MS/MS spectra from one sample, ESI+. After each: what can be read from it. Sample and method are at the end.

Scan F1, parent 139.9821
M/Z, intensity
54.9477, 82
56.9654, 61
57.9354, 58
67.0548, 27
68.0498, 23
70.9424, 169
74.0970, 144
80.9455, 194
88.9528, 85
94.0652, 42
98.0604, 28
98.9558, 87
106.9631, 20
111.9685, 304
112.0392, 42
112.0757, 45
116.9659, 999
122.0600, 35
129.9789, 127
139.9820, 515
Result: Reads as inorganic or metal-containing ion. (p = 0.80). Retention time: 100 s.

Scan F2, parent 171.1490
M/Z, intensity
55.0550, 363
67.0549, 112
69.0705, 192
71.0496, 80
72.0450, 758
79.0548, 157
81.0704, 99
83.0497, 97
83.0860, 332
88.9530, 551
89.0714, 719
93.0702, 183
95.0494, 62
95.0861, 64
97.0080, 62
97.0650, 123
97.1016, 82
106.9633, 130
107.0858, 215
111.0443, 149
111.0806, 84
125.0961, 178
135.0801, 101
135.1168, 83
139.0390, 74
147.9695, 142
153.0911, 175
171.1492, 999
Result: Ion C9H19N2O+, likely [M+H]+ of C9H18N2O; structure open. (p = 0.84). Retention time: 100 s.
Chance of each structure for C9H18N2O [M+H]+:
  3-Cyclohexyl-1,1-dimethylurea, CN(C)C(=O)NC1CCCCC1 0.27
  something else 0.73
Peak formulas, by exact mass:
  171.1492 precursor
  125.0961 C8H13O+ (CH6N2 lost)
  111.0806 C7H11O+ (C2H8N2 lost)
  107.0858 C8H11+ (CH8N2O lost)
  97.1016 C7H13+ (C2H6N2O lost)
  97.0650 C6H9O+ (C3H10N2 lost)
  95.0861 C7H11+ (C2H8N2O lost)
  93.0702 C7H9+ (C2H10N2O lost)
  89.0714 C3H9N2O+ (C6H10 lost)
  83.0860 C6H11+ (C3H8N2O lost)
  83.0497 C5H7O+ (C4H12N2 lost)
  81.0704 C6H9+ (C3H10N2O lost)
  79.0548 C6H7+ (C3H12N2O lost)
  72.0450 C3H6NO+ (C6H13N lost)
  71.0496 C4H7O+
  69.0705 C5H9+
  67.0549 C5H7+
  55.0550 C4H7+

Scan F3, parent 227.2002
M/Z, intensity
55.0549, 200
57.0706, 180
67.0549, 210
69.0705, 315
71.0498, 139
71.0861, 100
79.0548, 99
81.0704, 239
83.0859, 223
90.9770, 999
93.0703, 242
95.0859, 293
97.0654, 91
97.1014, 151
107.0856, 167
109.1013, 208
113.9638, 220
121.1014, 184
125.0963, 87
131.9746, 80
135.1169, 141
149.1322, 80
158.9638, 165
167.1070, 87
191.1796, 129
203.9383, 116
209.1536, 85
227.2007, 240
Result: Ion C14H27O2+, likely [M+H]+ of C14H26O2; structure open. (p = 0.95). Retention time: 101 s.
Peak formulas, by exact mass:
  227.2007 precursor
  191.1796 C14H23+ (2 H2O lost)
  149.1322 C11H17+ (C3H10O2 lost)
  125.0963 C8H13O+
  121.1014 C9H13+
  109.1013 C8H13+
  107.0856 C8H11+
  97.1014 C7H13+
  97.0654 C6H9O+
  95.0859 C7H11+
  93.0703 C7H9+
  83.0859 C6H11+
  81.0704 C6H9+
  79.0548 C6H7+
  71.0861 C5H11+
  71.0498 C4H7O+
  69.0705 C5H9+
  67.0549 C5H7+
  57.0706 C4H9+
  55.0549 C4H7+

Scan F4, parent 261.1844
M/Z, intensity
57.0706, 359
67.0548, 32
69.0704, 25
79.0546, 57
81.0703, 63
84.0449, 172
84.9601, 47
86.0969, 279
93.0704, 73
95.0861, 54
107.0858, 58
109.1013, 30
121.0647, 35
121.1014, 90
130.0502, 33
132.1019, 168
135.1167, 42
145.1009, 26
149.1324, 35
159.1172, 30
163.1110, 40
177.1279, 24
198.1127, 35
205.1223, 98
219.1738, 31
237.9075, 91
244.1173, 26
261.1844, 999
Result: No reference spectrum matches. Formula: undetermined. Precursor loses C4H8 to 205.1223. Small ions: 159.1172 C12H15+, 149.1324 C11H17+, 145.1009 C11H13+, 135.1167 C10H15+, 121.1014 C9H13+, 109.1013 C8H13+, 107.0858 C8H11+, 95.0861 C7H11+, 93.0704 C7H9+, 86.0969 C5H12N+, 81.0703 C6H9+, 79.0546 C6H7+, 69.0704 C5H9+, 67.0548 C5H7+, 57.0706 C4H9+. Commonly read as 86.0969 (leucine or isoleucine immonium), though other structures fit. Retention time: 101 s.

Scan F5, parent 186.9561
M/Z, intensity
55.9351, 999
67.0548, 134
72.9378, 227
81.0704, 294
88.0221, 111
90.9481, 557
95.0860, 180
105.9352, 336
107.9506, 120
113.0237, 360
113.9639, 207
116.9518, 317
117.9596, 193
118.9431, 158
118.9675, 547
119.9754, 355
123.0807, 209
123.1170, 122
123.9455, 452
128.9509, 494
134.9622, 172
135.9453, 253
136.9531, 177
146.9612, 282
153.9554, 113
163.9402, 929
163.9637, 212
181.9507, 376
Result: Reads as inorganic or metal-containing ion. (p = 0.80). Retention time: 102 s.

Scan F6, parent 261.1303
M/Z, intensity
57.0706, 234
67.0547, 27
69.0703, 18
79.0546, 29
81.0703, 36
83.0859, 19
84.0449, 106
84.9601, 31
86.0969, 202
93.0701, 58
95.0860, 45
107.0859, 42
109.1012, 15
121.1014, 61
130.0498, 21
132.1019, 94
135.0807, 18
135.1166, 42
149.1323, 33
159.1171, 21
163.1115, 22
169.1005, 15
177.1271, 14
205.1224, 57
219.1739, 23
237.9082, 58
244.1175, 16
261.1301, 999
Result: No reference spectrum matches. Formula: undetermined. Small ions: 159.1171 C12H15+, 149.1323 C11H17+, 135.1166 C10H15+, 121.1014 C9H13+, 109.1012 C8H13+, 107.0859 C8H11+, 95.0860 C7H11+, 93.0701 C7H9+, 83.0859 C6H11+, 81.0703 C6H9+, 79.0546 C6H7+, 69.0703 C5H9+, 67.0547 C5H7+, 57.0706 C4H9+. Retention time: 102 s.

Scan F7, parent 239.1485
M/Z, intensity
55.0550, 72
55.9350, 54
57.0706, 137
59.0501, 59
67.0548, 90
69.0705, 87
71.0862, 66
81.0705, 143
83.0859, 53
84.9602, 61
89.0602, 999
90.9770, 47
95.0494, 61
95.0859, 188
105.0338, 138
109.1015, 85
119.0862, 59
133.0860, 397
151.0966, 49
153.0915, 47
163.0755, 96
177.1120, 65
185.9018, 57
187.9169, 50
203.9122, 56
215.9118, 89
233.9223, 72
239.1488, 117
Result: Ion formula probably C10H23O6+. (p = 0.85). Retention time: 103 s.
Peak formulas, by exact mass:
  239.1488 precursor
  177.1120 C8H17O4+ (C2H6O2 lost)
  153.0915 C9H13O2+ (CH10O4 lost)
  151.0966 C6H15O4+ (C4H8O2 lost)
  133.0860 C6H13O3+
  119.0862 C9H11+
  109.1015 C8H13+
  105.0338 C7H5O+
  95.0859 C7H11+
  95.0494 C6H7O+
  89.0602 C4H9O2+
  83.0859 C6H11+
  81.0705 C6H9+
  71.0862 C5H11+
  69.0705 C5H9+
  67.0548 C5H7+
  59.0501 C3H7O+
  57.0706 C4H9+
  55.0550 C4H7+

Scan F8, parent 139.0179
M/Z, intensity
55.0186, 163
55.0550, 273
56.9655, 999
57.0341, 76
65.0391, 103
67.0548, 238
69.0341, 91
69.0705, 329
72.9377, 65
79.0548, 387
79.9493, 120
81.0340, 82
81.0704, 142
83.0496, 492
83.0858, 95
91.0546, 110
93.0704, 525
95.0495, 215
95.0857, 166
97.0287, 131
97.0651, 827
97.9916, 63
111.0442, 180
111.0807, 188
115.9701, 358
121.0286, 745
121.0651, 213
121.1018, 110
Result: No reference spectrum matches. Formula: undetermined. Small ions: 65.0391 C5H5+, 57.0341 C3H5O+, 55.0550 C4H7+. Retention time: 106 s.

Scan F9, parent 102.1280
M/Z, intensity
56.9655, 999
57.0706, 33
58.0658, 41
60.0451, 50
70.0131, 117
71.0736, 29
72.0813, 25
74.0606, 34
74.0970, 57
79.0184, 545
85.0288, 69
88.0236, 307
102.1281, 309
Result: Composition C6H16N+; not identified further. This scan alone may not settle the call. Much of the strong signal is not assigned to this ion. Retention time: 106 s.

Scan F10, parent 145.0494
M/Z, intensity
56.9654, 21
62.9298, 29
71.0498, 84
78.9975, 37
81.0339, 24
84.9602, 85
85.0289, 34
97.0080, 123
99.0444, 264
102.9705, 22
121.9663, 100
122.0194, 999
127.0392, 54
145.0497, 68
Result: Composition C6H9O4+; not identified further. Much of the strong signal is not assigned to this ion. Retention time: 106 s.

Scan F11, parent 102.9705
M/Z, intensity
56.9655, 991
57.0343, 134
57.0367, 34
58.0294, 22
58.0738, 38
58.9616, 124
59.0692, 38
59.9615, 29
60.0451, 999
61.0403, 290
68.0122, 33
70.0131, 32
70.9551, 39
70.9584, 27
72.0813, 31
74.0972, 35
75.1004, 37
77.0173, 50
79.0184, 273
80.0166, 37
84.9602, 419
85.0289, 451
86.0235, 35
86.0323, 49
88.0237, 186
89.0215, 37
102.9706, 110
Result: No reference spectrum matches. Formula: undetermined. Precursor loses H2O to 84.9602, CH2O2 to 56.9655. Retention time: 106 s.

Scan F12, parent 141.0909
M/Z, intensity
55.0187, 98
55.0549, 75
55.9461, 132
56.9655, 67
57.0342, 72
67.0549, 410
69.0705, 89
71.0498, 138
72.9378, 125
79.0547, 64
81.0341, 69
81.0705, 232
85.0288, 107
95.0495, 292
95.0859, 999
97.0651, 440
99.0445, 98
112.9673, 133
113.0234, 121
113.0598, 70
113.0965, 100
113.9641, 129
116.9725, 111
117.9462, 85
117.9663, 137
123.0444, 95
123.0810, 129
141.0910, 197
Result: Ion C8H13O2+, likely [M+H]+ of C8H12O2; structure open. (p = 0.72). Retention time: 107 s.
Chance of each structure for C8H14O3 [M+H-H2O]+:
  2-Oxooctanoic acid, CCCCCCC(=O)C(=O)O 0.10
  4-keto-n-caprylic acid, CCCCC(=O)CCC(=O)O 0.04
  something else 0.86
Peak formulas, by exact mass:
  141.0910 precursor
  123.0810 C8H11O+ (H2O lost)
  113.0965 C7H13O+ (CO lost)
  113.0598 C6H9O2+ (C2H4 lost)
  99.0445 C5H7O2+ (C3H6 lost)
  97.0651 C6H9O+ (C2H4O lost)
  95.0859 C7H11+ (CH2O2 lost)
  95.0495 C6H7O+ (C2H6O lost)
  85.0288 C4H5O2+ (C4H8 lost)
  81.0705 C6H9+ (C2H4O2 lost)
  81.0341 C5H5O+ (C3H8O lost)
  79.0547 C6H7+ (C2H6O2 lost)
  71.0498 C4H7O+ (C4H6O lost)
  69.0705 C5H9+ (C3H4O2 lost)
  67.0549 C5H7+ (C3H6O2 lost)
  57.0342 C3H5O+ (C5H8O lost)
  55.0549 C4H7+ (C4H6O2 lost)
  55.0187 C3H3O+ (C5H10O lost)

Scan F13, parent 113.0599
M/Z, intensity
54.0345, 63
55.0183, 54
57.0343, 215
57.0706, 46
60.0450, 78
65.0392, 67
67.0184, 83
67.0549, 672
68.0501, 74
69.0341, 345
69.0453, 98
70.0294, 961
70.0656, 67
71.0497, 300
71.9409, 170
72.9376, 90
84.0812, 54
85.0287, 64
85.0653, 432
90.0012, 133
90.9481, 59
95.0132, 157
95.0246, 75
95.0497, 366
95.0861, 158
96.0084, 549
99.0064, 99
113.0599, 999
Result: Composition C6H9O2+; not identified further. (p = 0.99). Retention time: 107 s.
Peak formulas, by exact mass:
  113.0599 precursor
  95.0497 C6H7O+ (H2O lost)
  85.0653 C5H9O+ (CO lost)
  85.0287 C4H5O2+ (C2H4 lost)
  71.0497 C4H7O+ (C2H2O lost)
  69.0341 C4H5O+ (C2H4O lost)
  67.0549 C5H7+ (CH2O2 lost)
  67.0184 C4H3O+ (C2H6O lost)
  65.0392 C5H5+ (CH4O2 lost)
  57.0706 C4H9+ (C2O2 lost)
  57.0343 C3H5O+ (C3H4O lost)
  55.0183 C3H3O+ (C3H6O lost)

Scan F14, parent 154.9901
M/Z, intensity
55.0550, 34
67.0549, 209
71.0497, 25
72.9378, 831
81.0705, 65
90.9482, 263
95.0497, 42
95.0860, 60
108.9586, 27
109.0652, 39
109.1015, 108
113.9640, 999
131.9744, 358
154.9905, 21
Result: Reads as inorganic or metal-containing ion. (p = 0.80). Retention time: 108 s.

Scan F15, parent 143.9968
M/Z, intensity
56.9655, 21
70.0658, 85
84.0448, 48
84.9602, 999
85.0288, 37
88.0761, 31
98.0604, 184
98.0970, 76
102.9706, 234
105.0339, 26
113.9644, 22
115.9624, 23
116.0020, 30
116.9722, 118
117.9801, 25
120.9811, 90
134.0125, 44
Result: Reads as calcium adduct ion (CaC4H5N2Na+). This scan alone may not settle the call. (p = 0.78). Retention time: 108 s.

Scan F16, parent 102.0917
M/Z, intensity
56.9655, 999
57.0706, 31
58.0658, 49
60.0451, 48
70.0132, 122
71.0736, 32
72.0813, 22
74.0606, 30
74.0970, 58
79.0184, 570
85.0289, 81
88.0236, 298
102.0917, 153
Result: Ion formula probably C5H12NO+. The call may need more than this one scan. Much of the strong signal is not assigned to this ion. Retention time: 110 s.

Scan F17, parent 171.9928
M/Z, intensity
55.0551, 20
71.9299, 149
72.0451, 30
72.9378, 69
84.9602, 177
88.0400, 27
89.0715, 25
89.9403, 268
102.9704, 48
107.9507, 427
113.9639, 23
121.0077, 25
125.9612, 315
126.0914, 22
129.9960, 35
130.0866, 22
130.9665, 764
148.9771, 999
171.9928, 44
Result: Reads as inorganic or metal-containing ion. (p = 0.80). Retention time: 110 s.

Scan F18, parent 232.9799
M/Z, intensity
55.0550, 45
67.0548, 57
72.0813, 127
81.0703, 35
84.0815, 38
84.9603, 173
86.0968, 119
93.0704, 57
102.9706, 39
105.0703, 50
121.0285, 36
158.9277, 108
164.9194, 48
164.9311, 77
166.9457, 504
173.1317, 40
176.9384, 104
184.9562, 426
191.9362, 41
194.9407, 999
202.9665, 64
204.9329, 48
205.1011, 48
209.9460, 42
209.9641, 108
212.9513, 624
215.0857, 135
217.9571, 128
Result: Reads as inorganic or metal-containing ion. (p = 0.80). Retention time: 113 s.

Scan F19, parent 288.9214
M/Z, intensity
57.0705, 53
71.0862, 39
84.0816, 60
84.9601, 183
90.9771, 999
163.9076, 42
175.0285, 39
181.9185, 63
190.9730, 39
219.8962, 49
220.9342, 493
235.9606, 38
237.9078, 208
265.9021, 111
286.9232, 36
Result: Reads as inorganic or metal-containing ion. (p = 0.80). Retention time: 113 s.

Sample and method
Acquired on: Q Exactive Plus
Study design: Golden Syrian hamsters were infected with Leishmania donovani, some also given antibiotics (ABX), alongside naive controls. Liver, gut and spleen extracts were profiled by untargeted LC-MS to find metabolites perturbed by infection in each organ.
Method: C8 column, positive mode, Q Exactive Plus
Run type: pooled QC
Data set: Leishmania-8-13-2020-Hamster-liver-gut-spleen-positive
